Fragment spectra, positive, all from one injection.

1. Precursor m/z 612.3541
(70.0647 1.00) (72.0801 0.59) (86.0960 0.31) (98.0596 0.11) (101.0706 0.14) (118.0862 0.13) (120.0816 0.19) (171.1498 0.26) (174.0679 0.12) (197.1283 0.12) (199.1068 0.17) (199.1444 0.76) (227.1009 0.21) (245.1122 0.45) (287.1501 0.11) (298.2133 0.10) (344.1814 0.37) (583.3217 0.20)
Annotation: By mass alone: 171.1498 C9H19N2O+, 120.0816 C8H10N+, 118.0862 C5H12NO2+, 101.0706 C4H9N2O+, 86.0960 C5H12N+, 72.0801 C4H10N+, 70.0647 C4H8N+. Possible markers: 120.0816 (phenylalanine immonium), 86.0960 (leucine or isoleucine immonium), 70.0647 (proline immonium). RT 10.5 min.

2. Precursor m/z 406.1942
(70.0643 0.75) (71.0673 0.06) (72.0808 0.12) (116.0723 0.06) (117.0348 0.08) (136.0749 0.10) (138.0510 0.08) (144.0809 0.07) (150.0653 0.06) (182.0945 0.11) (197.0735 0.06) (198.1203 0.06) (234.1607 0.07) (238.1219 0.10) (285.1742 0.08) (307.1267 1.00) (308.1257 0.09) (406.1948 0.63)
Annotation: Ion C18H29N3NaO6+, likely [M+Na]+ of C18H29N3O6; structure open. Another ion of the same compound would help confirm this. Confidence 0.76. RT 10.5 min.
Assigned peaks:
- m/z 406.1948 C18H29N3NaO6+ (precursor)
- m/z 307.1267 C13H20N2NaO5+
- m/z 238.1219 C16H16NO+
- m/z 234.1607 C13H20N3O+
- m/z 182.0945 C11H13NNa+
- m/z 144.0809 C10H10N+
- m/z 136.0749 C8H10NO+
- m/z 72.0808 C4H10N+
- m/z 70.0643 C4H8N+

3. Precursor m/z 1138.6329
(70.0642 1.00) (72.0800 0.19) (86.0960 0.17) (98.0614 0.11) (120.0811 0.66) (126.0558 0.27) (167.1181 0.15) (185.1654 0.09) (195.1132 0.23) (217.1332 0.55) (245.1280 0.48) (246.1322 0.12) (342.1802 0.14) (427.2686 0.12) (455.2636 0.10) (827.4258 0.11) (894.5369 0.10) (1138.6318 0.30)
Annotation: By mass alone: 167.1181 C9H15N2O+, 126.0558 C6H8NO2+, 120.0811 C8H10N+, 86.0960 C5H12N+. Possible markers: 120.0811 (phenylalanine immonium), 86.0960 (leucine or isoleucine immonium). RT 10.4 min.

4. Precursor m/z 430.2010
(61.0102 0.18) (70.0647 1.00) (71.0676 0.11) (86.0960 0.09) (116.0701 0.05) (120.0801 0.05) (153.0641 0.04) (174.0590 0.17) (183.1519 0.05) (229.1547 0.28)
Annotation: Ion C19H32N3O6S+, likely [M+H]+ of C19H31N3O6S; structure open. Confidence 0.89. RT 10.4 min.
Assigned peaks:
- m/z 229.1547 C11H21N2O3+
- m/z 174.0590 C7H12NO2S+
- m/z 120.0801 C8H10N+
- m/z 116.0701 C5H10NO2+
- m/z 86.0960 C5H12N+
- m/z 70.0647 C4H8N+
- m/z 61.0102 C2H5S+

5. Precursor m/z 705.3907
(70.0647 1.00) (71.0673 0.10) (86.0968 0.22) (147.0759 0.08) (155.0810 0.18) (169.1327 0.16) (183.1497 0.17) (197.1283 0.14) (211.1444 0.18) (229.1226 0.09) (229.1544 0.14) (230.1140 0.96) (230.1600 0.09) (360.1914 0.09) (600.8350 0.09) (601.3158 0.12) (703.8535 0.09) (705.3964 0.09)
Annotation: By mass alone: 147.0759 C5H11N2O3+, 86.0968 C5H12N+, 70.0647 C4H8N+. Possible markers: 86.0968 (leucine or isoleucine immonium), 70.0647 (proline immonium). RT 10.4 min.

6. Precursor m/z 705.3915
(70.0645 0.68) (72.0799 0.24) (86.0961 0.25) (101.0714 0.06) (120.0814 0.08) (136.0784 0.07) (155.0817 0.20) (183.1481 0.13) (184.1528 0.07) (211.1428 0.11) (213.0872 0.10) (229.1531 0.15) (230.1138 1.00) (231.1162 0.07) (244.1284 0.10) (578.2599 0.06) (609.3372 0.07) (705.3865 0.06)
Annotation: By mass alone: 155.0817 C7H11N2O2+, 120.0814 C8H10N+, 101.0714 C4H9N2O+, 86.0961 C5H12N+, 70.0645 C4H8N+. Possible markers: 86.0961 (leucine or isoleucine immonium), 70.0645 (proline immonium). RT 10.4 min.

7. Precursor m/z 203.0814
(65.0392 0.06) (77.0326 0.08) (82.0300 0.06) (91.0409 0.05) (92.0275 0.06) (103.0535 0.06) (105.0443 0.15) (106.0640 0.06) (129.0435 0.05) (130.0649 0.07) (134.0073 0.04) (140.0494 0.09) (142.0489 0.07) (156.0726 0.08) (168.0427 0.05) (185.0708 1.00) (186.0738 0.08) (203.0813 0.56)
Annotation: Ion C11H11N2O2+, likely [M+H]+ of C11H10N2O2; structure open. A better scan would help confirm this. Confidence 0.89. RT 10.4 min.
Ranked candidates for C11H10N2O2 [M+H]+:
- 0.31 Vasicinone, O=c1c2ccccc2nc2n1CCC2O
- 0.03 2-(1H-pyrrol-3-ylamino)benzoic acid, O=C(O)c1ccccc1Nc1cc[nH]c1
- 0.66 other
Assigned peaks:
- m/z 203.0813 C11H11N2O2+ (precursor)
- m/z 185.0708 C11H9N2O+
- m/z 140.0494 C10H6N+
- m/z 130.0649 C9H8N+
- m/z 105.0443 C6H5N2+
- m/z 103.0535 C8H7+
- m/z 65.0392 C5H5+

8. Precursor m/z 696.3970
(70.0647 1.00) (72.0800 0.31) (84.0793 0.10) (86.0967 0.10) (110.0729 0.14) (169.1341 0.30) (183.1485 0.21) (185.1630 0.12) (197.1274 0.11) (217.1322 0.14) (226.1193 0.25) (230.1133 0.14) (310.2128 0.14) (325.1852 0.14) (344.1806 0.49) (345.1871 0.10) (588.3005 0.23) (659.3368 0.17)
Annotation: By mass alone: 169.1341 C9H17N2O+, 86.0967 C5H12N+, 70.0647 C4H8N+. Possible markers: 70.0647 (proline immonium). RT 10.5 min.

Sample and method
Species: Pseudomonas aeruginosa
Mass spectrometer: timsTOF Pro
Preparation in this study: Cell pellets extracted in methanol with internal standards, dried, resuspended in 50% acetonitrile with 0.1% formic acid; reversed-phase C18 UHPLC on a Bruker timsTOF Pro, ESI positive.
Time: grown to OD600 about 2
Material: bacterial cell pellet
Medium: LB medium
Method: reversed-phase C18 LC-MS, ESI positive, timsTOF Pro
Extract: methanol
Strain: isolate F2224
Dataset: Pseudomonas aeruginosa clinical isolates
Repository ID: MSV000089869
